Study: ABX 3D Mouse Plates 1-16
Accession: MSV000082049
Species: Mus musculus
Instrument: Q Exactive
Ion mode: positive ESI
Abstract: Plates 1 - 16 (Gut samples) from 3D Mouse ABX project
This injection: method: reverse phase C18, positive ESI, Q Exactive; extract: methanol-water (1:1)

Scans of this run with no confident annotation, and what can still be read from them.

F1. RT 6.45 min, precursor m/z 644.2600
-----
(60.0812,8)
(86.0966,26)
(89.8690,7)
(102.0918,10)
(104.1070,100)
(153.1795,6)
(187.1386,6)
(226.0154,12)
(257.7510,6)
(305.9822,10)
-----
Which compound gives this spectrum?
Small ions: 104.1070 C5H14NO+, 102.0918 C5H12NO+, 86.0966 C5H12N+, 60.0812 C3H10N+. Often a marker: 104.1070 (choline), 86.0966 (leucine or isoleucine immonium); isomers are possible. No confident formula. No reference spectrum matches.

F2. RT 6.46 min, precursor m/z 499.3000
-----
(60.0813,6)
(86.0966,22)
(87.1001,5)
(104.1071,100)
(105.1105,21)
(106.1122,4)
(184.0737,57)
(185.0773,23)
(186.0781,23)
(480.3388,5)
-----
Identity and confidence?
Small ions: 104.1071 C5H14NO+, 86.0966 C5H12N+, 60.0813 C3H10N+. Often a marker: 104.1071 (choline); isomers are possible. No confident formula. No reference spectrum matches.

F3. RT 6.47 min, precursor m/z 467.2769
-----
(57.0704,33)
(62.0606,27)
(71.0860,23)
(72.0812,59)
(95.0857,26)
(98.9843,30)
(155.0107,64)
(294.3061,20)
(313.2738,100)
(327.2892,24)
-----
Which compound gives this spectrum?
Small ions: 95.0857 C7H11+, 72.0812 C4H10N+, 71.0860 C5H11+, 62.0606 C2H8NO+, 57.0704 C4H9+. No confident formula. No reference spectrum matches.

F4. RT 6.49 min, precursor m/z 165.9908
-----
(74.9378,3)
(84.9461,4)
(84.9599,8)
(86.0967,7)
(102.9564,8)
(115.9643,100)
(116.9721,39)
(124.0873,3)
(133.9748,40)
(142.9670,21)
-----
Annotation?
Reads as inorganic or metal-containing ion. (p = 0.80)

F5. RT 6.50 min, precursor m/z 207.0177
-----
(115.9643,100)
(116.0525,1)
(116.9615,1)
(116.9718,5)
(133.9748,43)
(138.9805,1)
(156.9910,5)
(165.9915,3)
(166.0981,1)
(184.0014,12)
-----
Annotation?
Reads as inorganic or metal-containing ion. A better scan would help confirm this. (p = 0.78)

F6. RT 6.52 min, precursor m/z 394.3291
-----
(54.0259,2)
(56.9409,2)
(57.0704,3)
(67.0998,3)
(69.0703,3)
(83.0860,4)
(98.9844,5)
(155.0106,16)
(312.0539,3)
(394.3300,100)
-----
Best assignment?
Small ions: 83.0860 C6H11+, 69.0703 C5H9+, 57.0704 C4H9+. No confident formula. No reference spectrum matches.

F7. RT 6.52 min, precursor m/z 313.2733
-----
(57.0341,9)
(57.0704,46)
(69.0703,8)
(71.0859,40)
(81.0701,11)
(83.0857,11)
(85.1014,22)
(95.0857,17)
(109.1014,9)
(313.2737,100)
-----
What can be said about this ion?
Probably MG 16:0, C19H38O4, as [M+H-H2O]+. (p = 0.84)

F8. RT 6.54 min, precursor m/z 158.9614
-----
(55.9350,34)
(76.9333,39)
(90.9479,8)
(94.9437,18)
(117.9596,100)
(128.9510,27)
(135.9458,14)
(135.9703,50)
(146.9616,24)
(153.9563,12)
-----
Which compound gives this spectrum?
Reads as inorganic or metal-containing ion. (p = 0.80)
